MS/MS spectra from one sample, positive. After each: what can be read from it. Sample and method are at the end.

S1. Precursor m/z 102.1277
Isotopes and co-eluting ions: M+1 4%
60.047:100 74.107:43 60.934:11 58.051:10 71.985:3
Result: Ion formula probably C6H16N+. Much of the strong signal is not assigned to this ion. RT = 2.8 min Energy setting: 35.

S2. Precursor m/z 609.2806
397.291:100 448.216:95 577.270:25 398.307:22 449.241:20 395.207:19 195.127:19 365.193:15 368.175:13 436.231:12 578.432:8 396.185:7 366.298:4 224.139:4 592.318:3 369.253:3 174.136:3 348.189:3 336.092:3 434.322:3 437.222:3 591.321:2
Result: Tentatively Reserpine, COC(=O)C1C2CC3c4[nH]c5cc(OC)ccc5c4CCN3CC2CC(OC(=O)c2cc(OC)c(OC)c(OC)c2)C1OC (C33H40N2O9, [M+H]+). A better scan would help confirm this. (p = 0.58). RT = 2.8 min Energy setting: 35.
Peaks: 395.207 C21H31O7+; 397.291 C30H37+; 449.241 C27H33N2O4+
Possible structures for C33H40N2O9 [M+H]+ (probability): Reserpine, COC(=O)C1C2CC3c4[nH]c5cc(OC)ccc5c4CCN3CC2CC(OC(=O)c2cc(OC)c(OC)c(OC)c2)C1OC, p=0.58; Methoserpidine, COC(=O)C1C2CC3c4[nH]c5ccc(OC)cc5c4CCN3CC2CC(OC(=O)c2cc(OC)c(OC)c(OC)c2)C1OC, p=0.04; none of these, p=0.38

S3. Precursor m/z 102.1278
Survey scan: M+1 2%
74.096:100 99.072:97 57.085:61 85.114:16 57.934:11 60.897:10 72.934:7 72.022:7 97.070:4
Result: Ion formula probably C6H16N+. Much of the strong signal is not assigned to this ion. RT = 2.9 min Energy setting: 35.

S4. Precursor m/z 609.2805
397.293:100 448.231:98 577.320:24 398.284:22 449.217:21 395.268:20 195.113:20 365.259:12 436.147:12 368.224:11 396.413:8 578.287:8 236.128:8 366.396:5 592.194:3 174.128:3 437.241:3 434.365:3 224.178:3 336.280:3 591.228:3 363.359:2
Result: Tentatively Reserpine, COC(=O)C1C2CC3c4[nH]c5cc(OC)ccc5c4CCN3CC2CC(OC(=O)c2cc(OC)c(OC)c(OC)c2)C1OC (C33H40N2O9, [M+H]+). A better scan would help confirm this. (p = 0.57). RT = 2.9 min Energy setting: 35.
Peaks: 195.113 C10H15N2O2+; 236.128 C13H18NO3+; 365.259 C24H33N2O+; 368.224 C23H30NO3+; 395.268 C25H35N2O2+; 397.293 C30H37+; 398.284 C29H36N+; 449.217 C24H33O8+
Possible structures for C33H40N2O9 [M+H]+ (probability): Reserpine, COC(=O)C1C2CC3c4[nH]c5cc(OC)ccc5c4CCN3CC2CC(OC(=O)c2cc(OC)c(OC)c(OC)c2)C1OC, p=0.57; Methoserpidine, COC(=O)C1C2CC3c4[nH]c5ccc(OC)cc5c4CCN3CC2CC(OC(=O)c2cc(OC)c(OC)c(OC)c2)C1OC, p=0.04; none of these, p=0.39

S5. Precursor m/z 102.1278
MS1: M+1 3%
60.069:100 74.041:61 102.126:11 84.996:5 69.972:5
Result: Ion formula probably C6H16N+. A better scan would help confirm this. Much of the strong signal is not assigned to this ion. RT = 2.9 min Energy setting: 35.

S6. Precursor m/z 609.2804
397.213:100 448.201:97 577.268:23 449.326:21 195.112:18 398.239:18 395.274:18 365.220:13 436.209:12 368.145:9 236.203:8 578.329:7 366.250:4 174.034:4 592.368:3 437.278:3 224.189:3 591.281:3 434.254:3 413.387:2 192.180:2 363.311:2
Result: Tentatively Reserpine, COC(=O)C1C2CC3c4[nH]c5cc(OC)ccc5c4CCN3CC2CC(OC(=O)c2cc(OC)c(OC)c(OC)c2)C1OC (C33H40N2O9, [M+H]+). (p = 0.68). RT = 2.9 min Energy setting: 35.
Peaks: 195.112 C10H15N2O2+; 236.203 C15H26NO+; 395.274 C30H35+
Possible structures for C33H40N2O9 [M+H]+ (probability): Reserpine, COC(=O)C1C2CC3c4[nH]c5cc(OC)ccc5c4CCN3CC2CC(OC(=O)c2cc(OC)c(OC)c(OC)c2)C1OC, p=0.68; Methoserpidine, COC(=O)C1C2CC3c4[nH]c5ccc(OC)cc5c4CCN3CC2CC(OC(=O)c2cc(OC)c(OC)c(OC)c2)C1OC, p=0.17; COC(=O)C1C2CC3c4[nH]c5cc(CO)ccc5c4CCN3CC2CC(OC(=O)c2cc(OC)c(OC)c(OC)c2)C1OC, p=0.03; none of these, p=0.12

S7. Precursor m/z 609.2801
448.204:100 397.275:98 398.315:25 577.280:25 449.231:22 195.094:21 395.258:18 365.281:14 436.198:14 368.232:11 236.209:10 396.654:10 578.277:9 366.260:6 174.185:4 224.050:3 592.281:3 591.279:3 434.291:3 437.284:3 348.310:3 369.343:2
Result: Tentatively Reserpine, COC(=O)C1C2CC3c4[nH]c5cc(OC)ccc5c4CCN3CC2CC(OC(=O)c2cc(OC)c(OC)c(OC)c2)C1OC (C33H40N2O9, [M+H]+). (p = 0.57). RT = 2.9 min Energy setting: 35.
Peaks: 397.275 C26H37O3+; 436.198 C22H30NO8+
Possible structures for C33H40N2O9 [M+H]+ (probability): Reserpine, COC(=O)C1C2CC3c4[nH]c5cc(OC)ccc5c4CCN3CC2CC(OC(=O)c2cc(OC)c(OC)c(OC)c2)C1OC, p=0.57; none of these, p=0.43

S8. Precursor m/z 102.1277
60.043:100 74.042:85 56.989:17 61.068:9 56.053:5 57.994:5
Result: Ion formula probably C6H16N+. Much of the strong signal is not assigned to this ion. The spectrum may be mixed. RT = 2.9 min Energy setting: 35.

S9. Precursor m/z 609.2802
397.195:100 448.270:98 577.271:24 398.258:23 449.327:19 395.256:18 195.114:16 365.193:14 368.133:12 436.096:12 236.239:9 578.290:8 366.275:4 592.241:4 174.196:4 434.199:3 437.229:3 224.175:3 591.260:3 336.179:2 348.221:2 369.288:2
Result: Tentatively Reserpine, COC(=O)C1C2CC3c4[nH]c5cc(OC)ccc5c4CCN3CC2CC(OC(=O)c2cc(OC)c(OC)c(OC)c2)C1OC (C33H40N2O9, [M+H]+). A better scan would help confirm this. (p = 0.64). RT = 3.0 min Energy setting: 35.
Peaks: 195.114 C10H15N2O2+; 236.239 C16H30N+; 368.133 C17H22NO8+
Possible structures for C33H40N2O9 [M+H]+ (probability): Reserpine, COC(=O)C1C2CC3c4[nH]c5cc(OC)ccc5c4CCN3CC2CC(OC(=O)c2cc(OC)c(OC)c(OC)c2)C1OC, p=0.64; Methoserpidine, COC(=O)C1C2CC3c4[nH]c5ccc(OC)cc5c4CCN3CC2CC(OC(=O)c2cc(OC)c(OC)c(OC)c2)C1OC, p=0.15; COC(=O)C1C2CC3c4[nH]c5cc(CO)ccc5c4CCN3CC2CC(OC(=O)c2cc(OC)c(OC)c(OC)c2)C1OC, p=0.03; none of these, p=0.18

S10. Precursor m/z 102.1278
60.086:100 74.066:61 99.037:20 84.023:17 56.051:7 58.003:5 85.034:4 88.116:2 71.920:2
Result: Ion formula probably C6H16N+. Much of the strong signal is not assigned to this ion. The spectrum may be mixed. RT = 3.0 min Energy setting: 35.

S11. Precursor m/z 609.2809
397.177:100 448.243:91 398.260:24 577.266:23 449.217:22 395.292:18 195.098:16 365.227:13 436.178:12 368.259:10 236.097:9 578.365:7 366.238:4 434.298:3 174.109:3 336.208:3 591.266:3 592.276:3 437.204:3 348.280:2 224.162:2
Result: Tentatively Reserpine, COC(=O)C1C2CC3c4[nH]c5cc(OC)ccc5c4CCN3CC2CC(OC(=O)c2cc(OC)c(OC)c(OC)c2)C1OC (C33H40N2O9, [M+H]+). A better scan would help confirm this. (p = 0.51). RT = 3.0 min Energy setting: 35.
Peaks: 195.098 C6H15N2O5+; 368.259 C24H34NO2+; 436.178 C25H26NO6+; 449.217 C24H33O8+
Possible structures for C33H40N2O9 [M+H]+ (probability): Reserpine, COC(=O)C1C2CC3c4[nH]c5cc(OC)ccc5c4CCN3CC2CC(OC(=O)c2cc(OC)c(OC)c(OC)c2)C1OC, p=0.51; Methoserpidine, COC(=O)C1C2CC3c4[nH]c5ccc(OC)cc5c4CCN3CC2CC(OC(=O)c2cc(OC)c(OC)c(OC)c2)C1OC, p=0.16; none of these, p=0.33

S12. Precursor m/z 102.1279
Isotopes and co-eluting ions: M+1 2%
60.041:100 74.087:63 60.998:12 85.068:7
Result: Ion formula probably C6H16N+. Much of the strong signal is not assigned to this ion. RT = 3.0 min Energy setting: 35.

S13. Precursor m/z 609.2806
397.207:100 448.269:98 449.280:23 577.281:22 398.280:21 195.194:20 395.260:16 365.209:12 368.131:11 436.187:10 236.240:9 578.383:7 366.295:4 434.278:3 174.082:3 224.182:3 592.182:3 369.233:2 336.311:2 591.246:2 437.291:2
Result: Tentatively Reserpine, COC(=O)C1C2CC3c4[nH]c5cc(OC)ccc5c4CCN3CC2CC(OC(=O)c2cc(OC)c(OC)c(OC)c2)C1OC (C33H40N2O9, [M+H]+). A better scan would help confirm this. (p = 0.64). RT = 3.0 min Energy setting: 35.
Peaks: 368.131 C17H22NO8+; 395.260 C26H35O3+; 449.280 C28H37N2O3+
Possible structures for C33H40N2O9 [M+H]+ (probability): Reserpine, COC(=O)C1C2CC3c4[nH]c5cc(OC)ccc5c4CCN3CC2CC(OC(=O)c2cc(OC)c(OC)c(OC)c2)C1OC, p=0.64; Methoserpidine, COC(=O)C1C2CC3c4[nH]c5ccc(OC)cc5c4CCN3CC2CC(OC(=O)c2cc(OC)c(OC)c(OC)c2)C1OC, p=0.15; COC(=O)C1C2CC3c4[nH]c5cc(CO)ccc5c4CCN3CC2CC(OC(=O)c2cc(OC)c(OC)c(OC)c2)C1OC, p=0.03; none of these, p=0.18

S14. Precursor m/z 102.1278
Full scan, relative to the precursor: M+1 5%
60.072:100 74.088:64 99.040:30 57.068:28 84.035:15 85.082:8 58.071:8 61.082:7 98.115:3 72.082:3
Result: Ion formula probably C6H16N+. A better scan would help confirm this. Much of the strong signal is not assigned to this ion. RT = 3.0 min Energy setting: 35.

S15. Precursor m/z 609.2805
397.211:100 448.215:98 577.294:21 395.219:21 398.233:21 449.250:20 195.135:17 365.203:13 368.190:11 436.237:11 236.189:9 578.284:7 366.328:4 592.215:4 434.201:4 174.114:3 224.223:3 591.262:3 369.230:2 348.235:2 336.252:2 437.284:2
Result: Tentatively Reserpine, COC(=O)C1C2CC3c4[nH]c5cc(OC)ccc5c4CCN3CC2CC(OC(=O)c2cc(OC)c(OC)c(OC)c2)C1OC (C33H40N2O9, [M+H]+). (p = 0.56). RT = 3.1 min Energy setting: 35.
Peaks: 195.135 C7H19N2O4+; 365.203 C26H25N2+; 368.190 C15H30NO9+; 397.211 C23H29N2O4+; 398.233 C24H32NO4+
Possible structures for C33H40N2O9 [M+H]+ (probability): Reserpine, COC(=O)C1C2CC3c4[nH]c5cc(OC)ccc5c4CCN3CC2CC(OC(=O)c2cc(OC)c(OC)c(OC)c2)C1OC, p=0.56; Methoserpidine, COC(=O)C1C2CC3c4[nH]c5ccc(OC)cc5c4CCN3CC2CC(OC(=O)c2cc(OC)c(OC)c(OC)c2)C1OC, p=0.06; none of these, p=0.38

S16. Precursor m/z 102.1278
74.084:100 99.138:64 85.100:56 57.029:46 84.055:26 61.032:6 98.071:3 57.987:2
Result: Ion formula probably C6H16N+. Much of the strong signal is not assigned to this ion. The spectrum may be mixed. RT = 3.1 min Energy setting: 35.

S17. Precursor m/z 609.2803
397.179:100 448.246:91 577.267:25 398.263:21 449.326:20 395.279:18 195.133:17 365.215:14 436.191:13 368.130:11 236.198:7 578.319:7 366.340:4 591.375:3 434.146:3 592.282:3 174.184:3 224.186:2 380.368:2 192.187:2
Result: [M+H]+ of C33H40N2O9; a weak lead is Reserpine, COC(=O)C1C2CC3c4[nH]c5cc(OC)ccc5c4CCN3CC2CC(OC(=O)c2cc(OC)c(OC)c(OC)c2)C1OC or something close to it. A better scan would help confirm this. (p = 0.60). RT = 3.1 min Energy setting: 35.
Peaks: 195.133 C7H19N2O4+
Possible structures for C33H40N2O9 [M+H]+ (probability): Reserpine, COC(=O)C1C2CC3c4[nH]c5cc(OC)ccc5c4CCN3CC2CC(OC(=O)c2cc(OC)c(OC)c(OC)c2)C1OC, p=0.26; Methoserpidine, COC(=O)C1C2CC3c4[nH]c5ccc(OC)cc5c4CCN3CC2CC(OC(=O)c2cc(OC)c(OC)c(OC)c2)C1OC, p=0.10; none of these, p=0.64

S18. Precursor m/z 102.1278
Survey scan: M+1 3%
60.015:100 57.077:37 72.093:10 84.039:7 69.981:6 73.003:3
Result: Ion formula probably C6H16N+. Much of the strong signal is not assigned to this ion. RT = 3.1 min Energy setting: 35.

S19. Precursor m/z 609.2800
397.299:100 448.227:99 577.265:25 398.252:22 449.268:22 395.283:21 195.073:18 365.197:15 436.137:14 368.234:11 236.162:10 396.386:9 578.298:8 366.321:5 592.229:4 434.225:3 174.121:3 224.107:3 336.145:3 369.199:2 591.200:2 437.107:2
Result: Ion formula probably C33H41N2O9+. A better scan would help confirm this. (p = 0.84). RT = 3.1 min Energy setting: 35.
Peaks: 365.197 C20H29O6+; 436.137 C24H22NO7+; 448.227 C31H30NO2+

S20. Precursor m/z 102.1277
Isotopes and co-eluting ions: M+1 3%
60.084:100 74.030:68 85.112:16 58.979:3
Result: Ion formula probably C6H16N+. Much of the strong signal is not assigned to this ion. RT = 3.1 min Energy setting: 35.

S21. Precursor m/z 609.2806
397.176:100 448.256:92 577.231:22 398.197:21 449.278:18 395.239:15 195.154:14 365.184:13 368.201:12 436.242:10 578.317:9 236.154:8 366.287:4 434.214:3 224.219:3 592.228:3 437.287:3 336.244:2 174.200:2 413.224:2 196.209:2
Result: Tentatively Reserpine, COC(=O)C1C2CC3c4[nH]c5cc(OC)ccc5c4CCN3CC2CC(OC(=O)c2cc(OC)c(OC)c(OC)c2)C1OC (C33H40N2O9, [M+H]+). A better scan would help confirm this. (p = 0.51). RT = 3.1 min Energy setting: 35.
Peaks: 368.201 C26H26NO+; 398.197 C23H28NO5+; 449.278 C28H37N2O3+
Possible structures for C33H40N2O9 [M+H]+ (probability): Reserpine, COC(=O)C1C2CC3c4[nH]c5cc(OC)ccc5c4CCN3CC2CC(OC(=O)c2cc(OC)c(OC)c(OC)c2)C1OC, p=0.51; Methoserpidine, COC(=O)C1C2CC3c4[nH]c5ccc(OC)cc5c4CCN3CC2CC(OC(=O)c2cc(OC)c(OC)c(OC)c2)C1OC, p=0.14; COC(=O)C1C2CC3c4[nH]c5cc(CO)ccc5c4CCN3CC2CC(OC(=O)c2cc(OC)c(OC)c(OC)c2)C1OC, p=0.03; none of these, p=0.32

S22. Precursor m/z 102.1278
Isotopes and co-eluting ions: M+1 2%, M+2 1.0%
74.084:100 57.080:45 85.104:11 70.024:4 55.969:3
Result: Ion formula probably C6H16N+. Much of the strong signal is not assigned to this ion. RT = 3.2 min Energy setting: 35.

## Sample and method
Species named by the depositors: Cucurbita maxima
MS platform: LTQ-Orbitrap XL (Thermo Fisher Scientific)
Sample metadata: tissue: fruit; organism: Cucurbita maxima; isolate: KDRI2022_SE67_CM0001; treatment: raw
Study: LC-MS analysis of boiled squash
Repository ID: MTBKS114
